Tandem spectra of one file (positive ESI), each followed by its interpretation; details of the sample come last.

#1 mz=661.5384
strong (>30%): 57.0704 [C4H9+] 71.0858 [C5H11+] 95.0856 [C7H11+] 661.5379 [C39H74NaO6+ (precursor)]
medium (5-30%): 67.0546 [C5H7+] 69.0702 [C5H9+] 81.0700 [C6H9+] 83.0857 [C6H11+] 85.1013 [C6H13+] 97.1012 [C7H13+] 99.0804 [C6H11O+] 109.1013 [C8H13+] 123.1168 [C9H15+] 127.1118 [C8H15O+] 137.1326 [C10H17+] 155.1432 [C10H19O+] 383.3160 [C23H43O4+] 405.2977 [C23H42NaO4+] 411.3467 [C25H47O4+] 433.3282 [C25H46NaO4+] 439.3782 [C27H51O4+] 461.3604 [C27H50NaO4+] 467.4104 [C29H55O4+] 489.3911 [C29H54NaO4+] 495.4397 517.4204
weak (<5%): 55.0547 [C4H7+] 71.0495 [C4H7O+] 111.1171 [C8H15+] 183.1750 [C12H23O+] 211.2058 [C14H27O+] 293.2084 [C16H30NaO3+] 321.2404 [C18H34NaO3+] 323.2561 [C18H36NaO3+] 384.3212 523.4714
ID: Likely formula C39H74O6 ([M+Na]+, ion C39H74NaO6+). Likely class: Glycerolipids. Estimated probability 0.97. Retention time: 623 s.

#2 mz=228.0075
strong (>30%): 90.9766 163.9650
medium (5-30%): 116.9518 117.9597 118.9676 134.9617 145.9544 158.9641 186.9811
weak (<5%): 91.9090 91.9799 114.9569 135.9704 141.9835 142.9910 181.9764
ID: Likely inorganic or metal-containing ion. Estimated probability 0.80. Retention time: 624 s.

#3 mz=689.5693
strong (>30%): 57.0704 [C4H9+] 71.0495 [C4H7O+] 71.0858 [C5H11+] 85.1013 [C6H13+] 95.0855 [C7H11+] 689.5687 [C41H78NaO6+ (precursor)]
medium (5-30%): 55.0547 [C4H7+] 67.0546 [C5H7+] 69.0702 [C5H9+] 81.0700 [C6H9+] 83.0857 [C6H11+] 96.0886 97.1013 [C7H13+] 109.1012 [C8H13+] 111.1167 [C8H15+] 123.1168 [C9H15+] 137.1326 [C10H17+] 239.2368 [C16H31O+] 383.3151 [C23H43O4+] 384.3178 405.2975 [C23H42NaO4+] 411.3464 433.3283 [C25H46NaO4+] 579.5343 601.5165 [C37H70NaO4+]
weak (<5%): 72.0894 82.0733 93.0699 99.0806 [C6H11O+] 121.1012 127.1114 155.1430 406.3014 412.3487 516.4096 602.5204
ID: Best ion formula, uncertain: C41H78NaO6+. Retention time: 626 s.

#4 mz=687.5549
strong (>30%): 57.0704 [C4H9+] 71.0858 [C5H11+] 81.0701 [C6H9+] 95.0856 [C7H11+] 687.5540 [C41H76NaO6+ (precursor)]
medium (5-30%): 55.0548 [C4H7+] 67.0546 [C5H7+] 69.0703 [C5H9+] 83.0857 [C6H11+] 85.1012 [C6H13+] 93.0698 [C7H9+] 97.1013 [C7H13+] 99.0805 [C6H11O+] 107.0855 [C8H11+] 109.1013 [C8H13+] 111.1168 [C8H15+] 121.1012 [C9H13+] 123.1167 [C9H15+] 127.1118 [C8H15O+] 135.1168 [C10H15+] 137.1325 [C10H17+] 155.1429 [C10H19O+] 183.1743 [C12H23O+] 383.3162 [C23H43O4+] 384.3189 405.2974 [C23H42NaO4+] 437.3625 [C27H49O4+] 459.3453 [C27H48NaO4+] 493.4251 515.4052 [C31H56NaO4+] 521.4567 [C33H61O4+] 571.4705 [C35H64NaO4+]
weak (<5%): 71.0495 [C4H7O+] 211.2057 [C14H27O+] 431.3138 [C25H44NaO4+] 487.3768 [C29H52NaO4+]
ID: Likely formula C41H76O6 ([M+Na]+, ion C41H76NaO6+). Likely class: Glycerolipids. Estimated probability 0.97. Retention time: 627 s.

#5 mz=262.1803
strong (>30%): 262.1797 [C16H24NO2+ (precursor)]
medium (5-30%): 57.0703 [C4H9+] 58.0656 [C3H8N+] 91.1132 91.9136
ID: Likely formula C16H23NO2 ([M+H]+, ion C16H24NO2+). Estimated probability 0.83. Retention time: 634 s.

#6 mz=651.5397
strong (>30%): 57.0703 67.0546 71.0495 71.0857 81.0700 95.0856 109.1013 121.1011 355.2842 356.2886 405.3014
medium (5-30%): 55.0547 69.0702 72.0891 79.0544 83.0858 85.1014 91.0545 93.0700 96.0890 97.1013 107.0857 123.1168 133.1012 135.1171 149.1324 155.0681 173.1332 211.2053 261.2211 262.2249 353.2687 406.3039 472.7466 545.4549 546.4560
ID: Low-mass fragments fit 173.1332 C13H17+, 149.1324 C11H17+, 135.1171 C10H15+, 133.1012 C10H13+, 123.1168 C9H15+, 121.1011 C9H13+, 109.1013 C8H13+, 107.0857 C8H11+, 97.1013 C7H13+, 95.0856 C7H11+, 93.0700 C7H9+, 91.0545 C7H7+, 85.1014 C6H13+, 83.0858 C6H11+, 81.0700 C6H9+, 79.0544 C6H7+, 71.0857 C5H11+, 71.0495 C4H7O+, 69.0702 C5H9+, 67.0546 C5H7+, 57.0703 C4H9+, 55.0547 C4H7+. Retention time: 645 s.

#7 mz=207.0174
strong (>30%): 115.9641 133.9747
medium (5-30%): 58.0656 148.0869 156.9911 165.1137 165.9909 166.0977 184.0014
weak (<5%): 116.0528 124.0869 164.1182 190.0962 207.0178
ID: Low-mass fragments fit 58.0656 C3H8N+. Retention time: 653 s.

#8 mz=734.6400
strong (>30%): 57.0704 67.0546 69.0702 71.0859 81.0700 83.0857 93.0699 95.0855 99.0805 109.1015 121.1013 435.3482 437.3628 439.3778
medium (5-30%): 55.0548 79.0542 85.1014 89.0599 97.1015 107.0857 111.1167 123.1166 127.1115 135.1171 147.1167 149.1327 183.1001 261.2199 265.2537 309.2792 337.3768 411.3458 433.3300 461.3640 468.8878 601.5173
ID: Low-mass fragments fit 149.1327 C11H17+, 147.1167 C11H15+, 135.1171 C10H15+, 127.1115 C8H15O+, 123.1166 C9H15+, 121.1013 C9H13+, 111.1167 C8H15+, 109.1015 C8H13+, 107.0857 C8H11+, 99.0805 C6H11O+, 97.1015 C7H13+, 95.0855 C7H11+, 93.0699 C7H9+, 89.0599 C4H9O2+, 85.1014 C6H13+, 83.0857 C6H11+, 81.0700 C6H9+, 79.0542 C6H7+, 71.0859 C5H11+, 69.0702 C5H9+, 67.0546 C5H7+, 57.0704 C4H9+, 55.0548 C4H7+. Retention time: 659 s.

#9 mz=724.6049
strong (>30%): 57.0704 [C4H9+] 67.0547 [C5H7+] 69.0703 [C5H9+] 71.0857 [C5H11+] 81.0700 [C6H9+] 83.0856 [C6H11+] 95.0855 [C7H11+] 97.1012 [C7H13+] 99.0806 [C6H11O+] 109.1013 [C8H13+] 121.1014 [C9H13+] 411.3463 [C25H47O4+] 437.3640 [C27H49O4+]
medium (5-30%): 55.0547 [C4H7+] 71.0494 [C4H7O+] 79.0545 [C6H7+] 85.1012 [C6H13+] 93.0699 [C7H9+] 107.0858 [C8H11+] 111.0802 [C7H11O+] 111.1170 [C8H15+] 123.1169 [C9H15+] 127.1117 [C8H15O+] 135.1168 [C10H15+] 137.1320 [C10H17+] 149.1324 [C11H17+] 151.1484 [C11H19+] 265.2522 [C18H33O+] 271.2266 [C16H31O3+] 409.3323 [C25H45O4+] 425.3234 425.3653 451.3790 [C28H51O4+] 465.3925 [C29H53O4+] 591.5240
weak (<5%): 56.9539
ID: Best ion formula, uncertain: C43H82NO7+. Retention time: 660 s.

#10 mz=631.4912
strong (>30%): 71.0858 [C5H11+] 631.4904 [C37H68NaO6+ (precursor)]
medium (5-30%): 57.0703 [C4H9+] 67.0546 [C5H7+] 69.0702 [C5H9+] 81.0700 [C6H9+] 83.0855 [C6H11+] 85.1012 [C6H13+] 93.0699 [C7H9+] 95.0855 [C7H11+] 97.1011 [C7H13+] 99.0804 [C6H11O+] 109.1011 [C8H13+] 121.1011 [C9H13+] 127.1118 [C8H15O+] 135.1168 [C10H15+] 155.1430 [C10H19O+] 327.2527 [C19H35O4+] 349.2350 [C19H34NaO4+] 437.3607 [C25H50NaO4+] 459.3434 [C27H48NaO4+] 493.4249 515.4055 [C31H56NaO4+]
weak (<5%): 55.0547 [C4H7+] 107.0854 [C8H11+] 111.1170 [C8H15+] 123.1166 [C9H15+] 137.1327 [C10H17+] 328.2556 355.2830 381.2975 [C21H42NaO4+] 383.3142 403.2828 [C23H40NaO4+] 465.3937 [C29H53O4+] 487.3722 494.4284
ID: Best ion formula, uncertain: C37H68NaO6+. Retention time: 663 s.

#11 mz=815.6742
strong (>30%): 57.0704 [C4H9+] 71.0859 [C5H11+] 81.0700 [C6H9+] 95.0856 [C7H11+] 321.2401 [C18H34NaO3+] 815.6737 [C49H92NaO7+ (precursor)]
medium (5-30%): 67.0546 [C5H7+] 69.0702 [C5H9+] 83.0857 [C6H11+] 85.1013 [C6H13+] 97.1014 [C7H13+] 109.1014 [C8H13+] 189.9339 293.2066 322.2420 376.4021 559.4348 [C33H60NaO5+] 587.4666 [C35H64NaO5+] 785.2508
weak (<5%): 98.0403 123.1170 [C9H15+] 127.9603 229.9310 415.2967
ID: Best ion formula, uncertain: C49H92NaO7+. Retention time: 667 s.

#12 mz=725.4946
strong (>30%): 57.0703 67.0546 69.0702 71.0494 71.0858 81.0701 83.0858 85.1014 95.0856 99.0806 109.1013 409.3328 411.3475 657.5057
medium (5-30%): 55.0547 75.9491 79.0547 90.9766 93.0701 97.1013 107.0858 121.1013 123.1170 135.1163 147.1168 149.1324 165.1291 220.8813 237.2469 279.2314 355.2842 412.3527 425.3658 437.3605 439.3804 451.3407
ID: Formula candidates: C39H69N2O10+ (score 0.54, explains 97%). If C39H69N2O10+: fragment formulas: 451.3407 C27H47O5+, 437.3605 C22H49N2O6+, 411.3475 C25H47O4+, 409.3328 C25H45O4+, 355.2842 C21H39O4+, 279.2314 C18H31O2+, 149.1324 C11H17+, 147.1168 C11H15+, 135.1163 C10H15+, 123.1170 C9H15+, 121.1013 C9H13+, 109.1013 C8H13+, 107.0858 C8H11+, 99.0806 C6H11O+, 97.1013 C7H13+, 95.0856 C7H11+, 93.0701 C7H9+, 85.1014 C6H13+, 83.0858 C6H11+, 81.0701 C6H9+, 79.0547 C6H7+, 71.0858 C5H11+, 71.0494 C4H7O+, 69.0702 C5H9+, 67.0546 C5H7+, 57.0703 C4H9+, 55.0547 C4H7+. Retention time: 672 s.

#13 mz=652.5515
strong (>30%): 71.0494 [C4H7O+] 81.0700 [C6H9+] 95.0855 [C7H11+] 109.1012 [C8H13+] 355.2845 [C21H39O4+] 407.3156 [C25H43O4+]
medium (5-30%): 55.0547 [C4H7+] 57.0704 [C4H9+] 67.0546 [C5H7+] 69.0702 [C5H9+] 71.0858 [C5H11+] 79.0544 [C6H7+] 83.0857 [C6H11+] 85.1013 [C6H13+] 93.0699 [C7H9+] 97.1012 [C7H13+] 107.0856 [C8H11+] 111.1170 [C8H15+] 121.1012 [C9H13+] 123.1169 [C9H15+] 135.1167 [C10H15+] 145.0860 [C7H13O3+] 211.2058 [C14H27O+] 263.2363 [C18H31O+] 353.2685 [C21H37O4+] 356.2878 408.3175 409.3310 [C25H45O4+] 547.4723 [C35H63O4+] 548.4758
weak (<5%): 133.1010 [C10H13+] 137.1325 [C10H17+] 147.1169 149.1327 [C11H17+] 245.2264 354.2731
ID: Likely formula C39H70O6 ([M+NH4]+, ion C39H74NO6+). Likely class: Glycerolipids. Estimated probability 0.90. Retention time: 675 s.

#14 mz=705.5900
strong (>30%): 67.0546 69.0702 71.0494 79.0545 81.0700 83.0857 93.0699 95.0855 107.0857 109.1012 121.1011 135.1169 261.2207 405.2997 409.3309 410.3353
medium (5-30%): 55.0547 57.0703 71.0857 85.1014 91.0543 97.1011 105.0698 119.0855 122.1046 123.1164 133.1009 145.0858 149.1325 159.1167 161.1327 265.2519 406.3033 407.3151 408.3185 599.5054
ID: Formula candidates: C39H82N2O6P+ (score 0.56, explains 96%). If right, neutral C39H81N2O6P, [M+H]+. If C39H82N2O6P+: main product ions: 265.2519 C18H33O+, 261.2207 C18H29O+, 161.1327 C12H17+, 159.1167 C12H15+, 149.1325 C11H17+, 145.0858 C7H13O3+, 135.1169 C10H15+, 133.1009 C10H13+, 123.1164 C9H15+, 121.1011 C9H13+, 119.0855 C9H11+, 109.1012 C8H13+, 107.0857 C8H11+, 105.0698 C8H9+, 97.1011 C7H13+, 95.0855 C7H11+, 93.0699 C7H9+, 91.0543 C7H7+, 85.1014 C6H13+, 83.0857 C6H11+, 81.0700 C6H9+, 79.0545 C6H7+, 71.0857 C5H11+, 71.0494 C4H7O+, 69.0702 C5H9+, 67.0546 C5H7+, 57.0703 C4H9+, 55.0547 C4H7+. Retention time: 683 s.

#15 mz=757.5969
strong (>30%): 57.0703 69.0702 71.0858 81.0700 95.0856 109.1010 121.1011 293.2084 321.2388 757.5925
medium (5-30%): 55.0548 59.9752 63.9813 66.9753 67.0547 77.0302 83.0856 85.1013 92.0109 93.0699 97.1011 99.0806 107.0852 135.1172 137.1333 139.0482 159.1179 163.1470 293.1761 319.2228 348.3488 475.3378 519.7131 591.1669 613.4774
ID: Low-mass fragments fit 135.1172 C10H15+, 121.1011 C9H13+, 109.1010 C8H13+, 107.0852 C8H11+, 99.0806 C6H11O+, 97.1011 C7H13+, 95.0856 C7H11+, 93.0699 C7H9+, 85.1013 C6H13+, 83.0856 C6H11+, 81.0700 C6H9+, 71.0858 C5H11+, 69.0702 C5H9+, 67.0547 C5H7+, 57.0703 C4H9+, 55.0548 C4H7+. Formula candidates: C42H81N2O9+ (score 0.08, explains 97%). Retention time: 694 s.

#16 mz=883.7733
strong (>30%): 57.0704 [C4H9+] 67.0546 [C5H7+] 69.0702 [C5H9+] 71.0858 [C5H11+] 81.0701 [C6H9+] 83.0857 [C6H11+] 85.1013 [C6H13+] 95.0855 [C7H11+] 97.1013 [C7H13+] 109.1012 [C8H13+] 123.1167 [C9H15+]
medium (5-30%): 55.0548 [C4H7+] 93.0698 [C7H9+] 107.0857 [C8H11+] 111.1169 [C8H15+] 121.1008 [C9H13+] 135.1073 135.1172 [C10H15+] 137.1320 [C10H17+] 219.0887 447.3485 [C28H47O4+] 577.5194 [C37H69O4+] 579.5341 599.5022 [C37H68NaO4+] 601.5176 627.5363 776.7407 883.7706 [C55H104NaO6+ (precursor)]
weak (<5%): 79.0545 [C6H7+] 83.9568 104.0342 115.0145 [C6H4NaO+] 203.1855 540.6786 542.1494 579.1183
ID: Likely formula C55H104O6 ([M+Na]+, ion C55H104NaO6+). Likely class: Glycerolipids. Estimated probability 0.90. Retention time: 697 s.

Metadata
Organism or sample type: Escherichia coli
Mass spectrometer: Q Exactive
Study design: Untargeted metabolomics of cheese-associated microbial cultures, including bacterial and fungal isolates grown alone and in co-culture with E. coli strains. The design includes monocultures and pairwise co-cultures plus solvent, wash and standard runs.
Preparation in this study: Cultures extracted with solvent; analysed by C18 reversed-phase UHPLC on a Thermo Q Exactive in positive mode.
Method: C18 RP-UHPLC positive, Q Exactive
Study: cheese cultures - Jan 2018
